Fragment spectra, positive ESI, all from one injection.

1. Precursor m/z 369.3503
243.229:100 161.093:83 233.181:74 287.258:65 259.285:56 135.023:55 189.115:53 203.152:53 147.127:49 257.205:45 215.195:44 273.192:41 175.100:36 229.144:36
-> The ion is C27H45+. A better scan would help confirm this. Some main peaks are unassigned, so the spectrum may be mixed. Eluted at 28.2 min.

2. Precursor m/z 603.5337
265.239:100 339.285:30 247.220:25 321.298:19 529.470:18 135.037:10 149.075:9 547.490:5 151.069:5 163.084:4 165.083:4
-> The ion is C39H71O4+. A better scan would help confirm this. Some main peaks are unassigned, so the spectrum may be mixed. Eluted at 28.1 min.

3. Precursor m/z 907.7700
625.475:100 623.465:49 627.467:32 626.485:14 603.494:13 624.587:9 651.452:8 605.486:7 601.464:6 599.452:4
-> The ion is C57H104NaO6+. A better scan would help confirm this. Eluted at 28.2 min.

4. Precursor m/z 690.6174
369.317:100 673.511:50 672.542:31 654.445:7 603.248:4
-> Ion formula probably C47H80NO2+. A better scan would help confirm this. Eluted at 28.2 min.

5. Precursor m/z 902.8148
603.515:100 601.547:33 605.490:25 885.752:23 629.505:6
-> Ion formula probably C57H108NO6+. A better scan would help confirm this. Some main peaks are unassigned, so the spectrum may be mixed. Eluted at 28.1 min.

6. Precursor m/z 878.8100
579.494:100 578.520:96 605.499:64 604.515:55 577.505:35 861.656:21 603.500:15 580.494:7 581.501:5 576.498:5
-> Ion formula probably C55H106NO6+. What was isolated is the M+2 isotope of that ion. Eluted at 28.1 min.

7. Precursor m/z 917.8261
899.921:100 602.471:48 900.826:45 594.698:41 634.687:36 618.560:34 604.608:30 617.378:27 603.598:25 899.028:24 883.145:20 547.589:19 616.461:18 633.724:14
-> Ion formula probably C57H109N2O6+. A better scan would help confirm this. Eluted at 28.1 min.

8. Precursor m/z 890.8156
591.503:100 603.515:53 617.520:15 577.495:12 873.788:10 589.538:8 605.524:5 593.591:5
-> Ion formula probably C56H108NO6+. A better scan would help confirm this. Eluted at 28.4 min.

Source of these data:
Sample origin: Homo sapiens
MS platform: LTQ Velos ETD
Method: LC-MS/MS lipidomics, positive mode
Material: blood plasma
Clinical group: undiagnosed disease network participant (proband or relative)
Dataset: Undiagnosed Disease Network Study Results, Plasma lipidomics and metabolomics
